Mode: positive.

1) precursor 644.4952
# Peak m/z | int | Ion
55.0547 | 1 | 
57.0704 | 40 | C4H9+
69.0702 | 4 | C5H9+
71.0858 | 35 | C5H11+
72.0891 | 2 | 
73.0651 | 7 | C4H9O+
83.0857 | 3 | 
85.1013 | 26 | C6H13+
86.1047 | 2 | 
87.0442 | 9 | C4H7O2+
89.0598 | 100 | C4H9O2+
90.0631 | 3 | 
97.1012 | 6 | C7H13+
99.1169 | 6 | C7H15+
107.0704 | 1 | 
111.1169 | 4 | C8H15+
113.1325 | 3 | 
117.0910 | 7 | C6H13O2+
131.0704 | 3 | 
133.0860 | 59 | C6H13O3+
134.0892 | 3 | 
161.1174 | 2 | 
177.1123 | 17 | C8H17O4+
221.1387 | 3 | 
257.2472 | 3 | 
301.2729 | 2 | 
447.3476 | 4 | 
627.4709 | 1 | 
-> [M+NH4]+ of C32H66O11; a weak lead is CCCCCCCCCCCCOCCOCCOCCOCCOCCOCCOCCOCCOCCOCCO or something close to it. Class: Organooxygen compounds. Confidence 0.54. It comes off at 4.3 min.
Possible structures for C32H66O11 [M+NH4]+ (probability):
CCCCCCCCCCCCOCCOCCOCCOCCOCCOCCOCCOCCOCCOCCO (0.54)
none of these (0.46)

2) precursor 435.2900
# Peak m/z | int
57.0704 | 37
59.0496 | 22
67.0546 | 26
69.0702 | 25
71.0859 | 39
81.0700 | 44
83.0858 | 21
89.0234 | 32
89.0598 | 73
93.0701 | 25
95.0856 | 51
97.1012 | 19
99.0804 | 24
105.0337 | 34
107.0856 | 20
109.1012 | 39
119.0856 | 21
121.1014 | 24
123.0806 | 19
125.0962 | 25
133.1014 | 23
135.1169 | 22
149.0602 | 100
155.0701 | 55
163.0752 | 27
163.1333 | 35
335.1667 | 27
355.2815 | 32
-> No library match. Ranked ion formulas (unconfirmed): C29H39O3+ (91% of fragment height). If C29H39O3+: assigned ions: 163.1333 C8H19O3+, 163.0752 C10H11O2+, 155.0701 C8H11O3+, 149.0602 C9H9O2+, 135.1169 C10H15+, 133.1014 C10H13+, 125.0962 C8H13O+, 121.1014 C9H13+, 119.0856 C9H11+, 109.1012 C8H13+, 107.0856 C8H11+, 105.0337 C7H5O+, 99.0804 C6H11O+, 97.1012 C7H13+, 95.0856 C7H11+, 93.0701 C7H9+, 89.0234 C3H5O3+, 83.0858 C6H11+, 81.0700 C6H9+, 71.0859 C5H11+, 69.0702 C5H9+, 67.0546 C5H7+, 59.0496 C3H7O+, 57.0704 C4H9+. It comes off at 4.2 min.

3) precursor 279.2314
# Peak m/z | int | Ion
55.0547 | 5 | C4H7+
57.0704 | 35 | C4H9+
67.0546 | 38 | C5H7+
69.0702 | 10 | C5H9+
71.0859 | 8 | C5H11+
79.0544 | 6 | C6H7+
81.0701 | 52 | C6H9+
83.0857 | 5 | C6H11+
93.0699 | 10 | C7H9+
95.0856 | 49 | C7H11+
97.1012 | 4 | C7H13+
99.0806 | 5 | C6H11O+
107.0857 | 8 | C8H11+
109.1013 | 39 | C8H13+
119.0856 | 5 | C9H11+
121.1013 | 10 | C9H13+
123.1169 | 20 | C9H15+
127.1118 | 15 | C8H15O+
135.1169 | 10 | C10H15+
137.1326 | 5 | C10H17+
139.1118 | 5 | C9H15O+
149.0235 | 100 | 
150.0268 | 8 | 
169.1224 | 39 | C10H17O2+
170.1258 | 5 | 
183.1381 | 14 | C11H19O2+ loss of C7H12
261.2215 | 6 | C18H29O+ loss of H2O
279.2315 | 25 | C18H31O2+ (precursor)
-> Composition C18H31O2+; not identified further. Confidence 1.00. It comes off at 4.4 min.

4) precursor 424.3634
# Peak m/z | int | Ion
57.0704 | 51 | C4H9+
58.0737 | 2 | 
69.0702 | 5 | C5H9+
71.0859 | 43 | C5H11+
72.0892 | 2 | 
73.0651 | 2 | 
83.0857 | 3 | 
85.1013 | 34 | C6H13+
86.1046 | 2 | 
87.0443 | 2 | 
89.0598 | 100 | 
90.0630 | 4 | 
95.0856 | 2 | 
97.1012 | 5 | C7H13+
99.1169 | 7 | C7H15+
111.1170 | 5 | C8H15+
113.1326 | 3 | 
117.0911 | 2 | 
133.0860 | 61 | 
134.0893 | 3 | 
151.0966 | 5 | C6H15O4+
177.1123 | 11 | 
195.1230 | 4 | 
239.1490 | 28 | C10H23O6+
240.1525 | 4 | 
257.2474 | 2 | 
407.3372 | 25 | C22H47O6+ loss of NH3
408.3406 | 7 | 
-> [M+NH4]+ of C22H46O6; a weak lead is Laureth-5, CCCCCCCCCCCCOCCOCCOCCOCCOCCO or something close to it. Class: Organooxygen compounds. Confidence 0.69. It comes off at 4.4 min.
Possible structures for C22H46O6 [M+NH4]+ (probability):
Laureth-5, CCCCCCCCCCCCOCCOCCOCCOCCOCCO (0.69)
CCCCCC(C)CCCCCOCCOCCOCCOCCOCCO (0.07)
CCCCCCCCC(C)CCOCCOCCOCCOCCOCCO (0.06)
CCCCCCC(C)CCCCOCCOCCOCCOCCOCCO (0.03)
none of these (0.15)

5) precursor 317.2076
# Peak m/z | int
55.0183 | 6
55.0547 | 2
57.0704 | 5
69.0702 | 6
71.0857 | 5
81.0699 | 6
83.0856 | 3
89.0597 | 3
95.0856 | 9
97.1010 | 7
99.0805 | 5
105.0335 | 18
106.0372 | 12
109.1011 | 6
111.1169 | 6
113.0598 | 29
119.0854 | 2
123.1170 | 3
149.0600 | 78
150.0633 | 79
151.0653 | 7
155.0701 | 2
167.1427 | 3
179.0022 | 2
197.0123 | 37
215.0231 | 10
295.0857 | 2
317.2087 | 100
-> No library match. Formula: undetermined. Small ions: 111.1169 C8H15+, 109.1011 C8H13+, 97.1010 C7H13+, 95.0856 C7H11+, 81.0699 C6H9+, 71.0857 C5H11+, 69.0702 C5H9+, 57.0704 C4H9+, 55.0183 C3H3O+. It comes off at 4.2 min.

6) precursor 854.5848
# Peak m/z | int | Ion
57.0704 | 14 | C4H9+
71.0859 | 30 | C5H11+
73.0650 | 4 | 
85.1013 | 19 | C6H13+
87.0442 | 32 | C4H7O2+
89.0598 | 100 | C4H9O2+
90.0631 | 3 | 
93.0698 | 2 | 
117.0912 | 2 | 
121.0649 | 11 | C8H9O+
131.0704 | 11 | C6H11O3+
133.0860 | 58 | C6H13O3+
134.0898 | 2 | 
135.0805 | 4 | C9H11O+
147.0806 | 9 | C10H11O+
149.0963 | 6 | C10H13O+
163.1119 | 4 | C11H15O+
165.0913 | 5 | C10H13O2+
175.0969 | 6 | C8H15O4+
177.1123 | 13 | C8H17O4+
191.1067 | 3 | 
193.1229 | 2 | 
247.2058 | 13 | C17H27O+
273.2218 | 3 | 
291.2317 | 17 | C19H31O2+
292.2344 | 3 | 
335.2578 | 2 | 
447.3469 | 6 | C28H47O4+
-> [M+NH4]+ of C43H80O15; a weak lead is CCCCCCCCCc1ccc(OCCOCCOCCOCCOCCOCCOCCOCCOCCOCCOCCOCCOCCOCCO)cc1 or something close to it. Class: Phenol ethers. Confidence 0.52. It comes off at 4.4 min.
Possible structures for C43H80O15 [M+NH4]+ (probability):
CCCCCCCCCc1ccc(OCCOCCOCCOCCOCCOCCOCCOCCOCCOCCOCCOCCOCCOCCO)cc1 (0.33)
CCC(C)CCC(CC)c1ccc(OCCOCCOCCOCCOCCOCCOCCOCCOCCOCCOCCOCCOCCOCCO)cc1 (0.06)
CCCCCCC(C)(C)c1ccc(OCCOCCOCCOCCOCCOCCOCCOCCOCCOCCOCCOCCOCCOCCO)cc1 (0.04)
none of these (0.57)

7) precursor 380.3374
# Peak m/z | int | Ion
57.0704 | 56 | C4H9+
58.0737 | 2 | 
69.0702 | 3 | 
71.0859 | 51 | C5H11+
72.0892 | 3 | 
73.0650 | 2 | 
83.0856 | 2 | 
85.1013 | 40 | C6H13+
86.1046 | 3 | 
87.0443 | 1 | 
89.0598 | 100 | 
90.0631 | 4 | 
95.0856 | 1 | 
97.1013 | 5 | C7H13+
99.1169 | 6 | C7H15+
107.0704 | 7 | C4H11O3+
111.1169 | 4 | 
113.1325 | 3 | 
133.0860 | 48 | 
134.0895 | 3 | 
151.0966 | 7 | C6H15O4+
177.1123 | 11 | 
195.1229 | 61 | C8H19O5+
196.1262 | 6 | 
257.2471 | 2 | 
261.1092 | 1 | 
363.3109 | 45 | C20H43O5+ loss of NH3
364.3144 | 12 | 
-> Likely 3,6,9,12-Tetraoxatetracosan-1-ol, CCCCCCCCCCCCOCCOCCOCCOCCO or a close isomer (C20H42O5, [M+NH4]+). Class: Organooxygen compounds. Confidence 0.79. It comes off at 4.4 min.
Possible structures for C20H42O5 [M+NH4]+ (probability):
3,6,9,12-Tetraoxatetracosan-1-ol, CCCCCCCCCCCCOCCOCCOCCOCCO (0.79)
2-[2-[2-[2-(5-methylundecoxy)ethoxy]ethoxy]ethoxy]ethanol, CCCCCCC(C)CCCCOCCOCCOCCOCCO (0.05)
none of these (0.16)

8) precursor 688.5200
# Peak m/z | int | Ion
57.0704 | 42 | C4H9+
58.0737 | 2 | 
69.0702 | 5 | C5H9+
71.0859 | 35 | C5H11+
72.0892 | 2 | 
73.0651 | 8 | C4H9O+
83.0857 | 3 | 
85.1013 | 27 | C6H13+
86.1047 | 2 | 
87.0442 | 11 | C4H7O2+
89.0598 | 100 | C4H9O2+
90.0630 | 4 | 
97.1013 | 5 | C7H13+
99.1169 | 6 | C7H15+
107.0704 | 2 | 
111.1169 | 5 | C8H15+
113.1325 | 3 | 
117.0911 | 9 | C6H13O2+
131.0704 | 4 | 
133.0860 | 59 | C6H13O3+
134.0894 | 3 | 
161.1174 | 2 | 
175.0968 | 1 | 
177.1123 | 18 | C8H17O4+
221.1386 | 3 | 
257.2477 | 2 | 
301.2739 | 2 | 
447.3472 | 4 | 
-> [M+NH4]+ of C34H70O12; a weak lead is CCCCCCCCCCCCOCCOCCOCCOCCOCCOCCOCCOCCOCCOCCOCCO or something close to it. Confidence 0.57. It comes off at 4.3 min.
Possible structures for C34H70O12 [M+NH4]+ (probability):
CCCCCCCCCCCCOCCOCCOCCOCCOCCOCCOCCOCCOCCOCCOCCO (0.57)
none of these (0.43)

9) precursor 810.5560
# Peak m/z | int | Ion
57.0704 | 14 | C4H9+
71.0859 | 28 | C5H11+
73.0651 | 3 | 
85.1013 | 19 | C6H13+
87.0441 | 30 | C4H7O2+
89.0598 | 100 | C4H9O2+
90.0629 | 3 | 
107.0704 | 3 | 
117.0911 | 3 | 
121.0648 | 11 | C8H9O+
131.0704 | 10 | C6H11O3+
133.0860 | 60 | C6H13O3+
134.0893 | 3 | 
135.0806 | 4 | 
147.0805 | 10 | C10H11O+
149.0964 | 7 | C10H13O+
163.1117 | 4 | 
165.0910 | 6 | C10H13O2+
175.0968 | 5 | C8H15O4+
177.1124 | 14 | C8H17O4+
191.1068 | 2 | 
193.1218 | 3 | 
247.2054 | 15 | C17H27O+
248.2100 | 3 | 
291.2315 | 17 | C19H31O2+
292.2341 | 3 | 
335.2594 | 3 | 
447.3464 | 5 | 
-> [M+NH4]+ of C41H76O14; a weak lead is CCCCCCCCCc1ccc(OCCOCCOCCOCCOCCOCCOCCOCCOCCOCCOCCOCCOCCO)cc1 or something close to it. Confidence 0.52. It comes off at 4.4 min.
Possible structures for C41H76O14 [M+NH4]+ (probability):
CCCCCCCCCc1ccc(OCCOCCOCCOCCOCCOCCOCCOCCOCCOCCOCCOCCOCCO)cc1 (0.23)
CCCCCCC(C)(C)c1ccc(OCCOCCOCCOCCOCCOCCOCCOCCOCCOCCOCCOCCOCCO)cc1 (0.05)
CCC(C)CCC(CC)c1ccc(OCCOCCOCCOCCOCCOCCOCCOCCOCCOCCOCCOCCOCCO)cc1 (0.05)
CCCCCC(C)(CC)c1ccc(OCCOCCOCCOCCOCCOCCOCCOCCOCCOCCOCCOCCOCCO)cc1 (0.03)
none of these (0.64)

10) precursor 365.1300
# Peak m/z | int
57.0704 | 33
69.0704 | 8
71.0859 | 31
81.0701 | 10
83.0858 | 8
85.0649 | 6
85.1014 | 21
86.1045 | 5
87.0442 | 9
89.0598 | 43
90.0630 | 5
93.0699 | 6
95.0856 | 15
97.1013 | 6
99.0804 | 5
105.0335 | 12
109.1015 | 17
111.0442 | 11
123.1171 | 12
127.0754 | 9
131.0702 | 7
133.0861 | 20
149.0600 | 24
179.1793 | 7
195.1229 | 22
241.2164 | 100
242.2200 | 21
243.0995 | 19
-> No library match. Formula: undetermined. Small ions: 123.1171 C9H15+, 109.1015 C8H13+, 97.1013 C7H13+, 95.0856 C7H11+, 93.0699 C7H9+, 89.0598 C4H9O2+, 87.0442 C4H7O2+, 85.1014 C6H13+, 83.0858 C6H11+, 81.0701 C6H9+, 71.0859 C5H11+, 69.0704 C5H9+, 57.0704 C4H9+. Often a marker: 89.0598 (polyethylene glycol unit); isomers are possible. It comes off at 4.3 min.

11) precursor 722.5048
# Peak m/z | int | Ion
57.0704 | 14 | C4H9+
71.0859 | 30 | C5H11+
73.0651 | 3 | 
85.1013 | 18 | C6H13+
86.0967 | 2 | 
87.0442 | 25 | C4H7O2+
89.0598 | 100 | C4H9O2+
90.0631 | 3 | 
93.0699 | 3 | 
121.0649 | 14 | C8H9O+
131.0704 | 8 | C6H11O3+
133.0860 | 60 | C6H13O3+
134.0894 | 3 | 
135.0804 | 4 | 
147.0806 | 9 | C10H11O+
149.0963 | 6 | C10H13O+
163.1119 | 4 | 
165.0913 | 7 | C10H13O2+
175.0970 | 5 | C8H15O4+
177.1124 | 14 | C8H17O4+
184.0735 | 21 | C9H12O4+•
191.1067 | 3 | 
221.1383 | 2 | 
247.2057 | 15 | C17H27O+
291.2316 | 18 | C19H31O2+
292.2350 | 3 | 
335.2574 | 2 | 
447.3477 | 5 | 
-> [M+NH4]+ of C37H68O12; a weak lead is CCCCCCCCCc1ccc(OCCOCCOCCOCCOCCOCCOCCOCCOCCOCCOCCO)cc1 or something close to it. Confidence 0.52. It comes off at 4.4 min.
Possible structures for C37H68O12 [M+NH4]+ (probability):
CCCCCCCCCc1ccc(OCCOCCOCCOCCOCCOCCOCCOCCOCCOCCOCCO)cc1 (0.37)
CCCCCCC(C)(C)c1ccc(OCCOCCOCCOCCOCCOCCOCCOCCOCCOCCOCCO)cc1 (0.11)
CCC(C)CCC(CC)c1ccc(OCCOCCOCCOCCOCCOCCOCCOCCOCCOCCOCCO)cc1 (0.06)
none of these (0.46)

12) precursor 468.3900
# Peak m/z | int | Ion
57.0704 | 43 | C4H9+
69.0702 | 5 | C5H9+
71.0859 | 37 | C5H11+
73.0651 | 3 | 
83.0857 | 3 | 
85.1013 | 31 | C6H13+
86.1046 | 2 | 
87.0442 | 3 | 
89.0598 | 100 | 
90.0631 | 3 | 
97.1013 | 6 | C7H13+
99.1169 | 7 | C7H15+
111.1169 | 5 | C8H15+
113.1325 | 3 | 
117.0911 | 2 | 
133.0861 | 59 | 
134.0894 | 3 | 
177.1124 | 18 | 
195.1226 | 3 | 
221.1379 | 2 | 
239.1490 | 2 | 
257.2478 | 3 | 
283.1749 | 17 | C12H27O7+
284.1779 | 2 | 
301.2731 | 2 | 
447.3473 | 2 | 
451.3636 | 16 | C24H51O7+ loss of NH3
452.3665 | 5 | 
-> [M+NH4]+ of C24H50O7; a weak lead is Hexaethylene glycol monododecyl ether, CCCCCCCCCCCCOCCOCCOCCOCCOCCOCCO or something close to it. Confidence 0.57. It comes off at 4.4 min.
Possible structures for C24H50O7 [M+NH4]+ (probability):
Hexaethylene glycol monododecyl ether, CCCCCCCCCCCCOCCOCCOCCOCCOCCOCCO (0.57)
none of these (0.43)

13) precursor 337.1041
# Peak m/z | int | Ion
55.0548 | 1 | 
57.0704 | 90 | C4H9+
58.0737 | 5 | 
69.0702 | 3 | 
71.0859 | 74 | C5H11+
72.0892 | 6 | 
81.0700 | 1 | 
83.0858 | 3 | 
85.1013 | 60 | C6H13+
86.1046 | 5 | 
89.0598 | 91 | 
90.0631 | 5 | 
93.0699 | 1 | 
95.0854 | 2 | 
97.1013 | 4 | 
99.1169 | 8 | 
107.0704 | 5 | C4H11O3+
111.1168 | 2 | 
113.1324 | 3 | 
133.0860 | 28 | 
134.0893 | 2 | 
151.0966 | 100 | 
152.1000 | 9 | 
207.1381 | 2 | 
296.2582 | 2 | 
319.2847 | 23 | 
320.2882 | 6 | 
337.1046 | 74 | C18H18NaO5+ (precursor)
-> Best ion formula, uncertain: C18H18NaO5+. This scan alone may not settle the call. Confidence 0.65. It comes off at 4.4 min.

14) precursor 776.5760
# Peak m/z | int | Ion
55.0548 | 2 | 
57.0704 | 42 | C4H9+
69.0703 | 5 | C5H9+
71.0859 | 37 | C5H11+
73.0651 | 9 | C4H9O+
83.0858 | 3 | 
85.1013 | 26 | C6H13+
86.1046 | 1 | 
87.0442 | 14 | C4H7O2+
89.0598 | 100 | C4H9O2+
90.0631 | 3 | 
97.1013 | 5 | C7H13+
99.1168 | 6 | C7H15+
107.0703 | 2 | 
111.1169 | 4 | C8H15+
113.1325 | 3 | 
117.0911 | 11 | C6H13O2+
131.0705 | 4 | 
133.0860 | 56 | C6H13O3+
134.0896 | 3 | 
161.1176 | 2 | 
169.1951 | 1 | 
175.0969 | 2 | 
177.1123 | 16 | C8H17O4+
221.1385 | 2 | 
257.2475 | 2 | 
301.2722 | 2 | 
447.3470 | 5 | 
-> Ion C38H82NO14+, likely [M+NH4]+ of C38H78O14; structure open. Confidence 0.85. It comes off at 4.3 min.
Possible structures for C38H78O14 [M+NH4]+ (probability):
CCCCCCCCCCCCOCCOCCOCCOCCOCCOCCOCCOCCOCCOCCOCCOCCOCCO (0.30)
none of these (0.70)

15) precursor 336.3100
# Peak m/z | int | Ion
57.0704 | 79 | C4H9+
58.0737 | 3 | 
69.0702 | 3 | 
71.0858 | 74 | C5H11+
72.0892 | 4 | 
83.0856 | 2 | 
85.1013 | 56 | C6H13+
86.1046 | 3 | 
87.0442 | 2 | 
89.0598 | 100 | 
90.0630 | 5 | 
95.0855 | 1 | 
97.1013 | 3 | 
99.1169 | 8 | C7H15+
107.0703 | 6 | C4H11O3+
107.0854 | 1 | 
111.1169 | 3 | 
113.1325 | 4 | 
133.0860 | 28 | 
134.0892 | 2 | 
151.0966 | 100 | C6H15O4+
152.1000 | 7 | 
193.1224 | 2 | 
319.2845 | 24 | C18H39O4+ loss of NH3
320.2876 | 5 | 
-> Likely Triethylene Glycol Monododecyl Ether, CCCCCCCCCCCCOCCOCCOCCO or a close isomer (C18H38O4, [M+NH4]+). Class: Organooxygen compounds. Confidence 0.79. It comes off at 4.4 min.
Possible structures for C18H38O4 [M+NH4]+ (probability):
Triethylene Glycol Monododecyl Ether, CCCCCCCCCCCCOCCOCCOCCO (0.79)
2-[2-[2-(10-methylundecoxy)ethoxy]ethoxy]ethanol, CC(C)CCCCCCCCCOCCOCCOCCO (0.03)
none of these (0.18)

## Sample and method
Organism or sample type: Homo sapiens
Instrument: Q Exactive
Time: day 2
Material: arm skin swab
Extract: ethanol-water (9:1)
Method: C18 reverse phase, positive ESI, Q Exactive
Tags: SEED, untargeted metabolomics, fecal
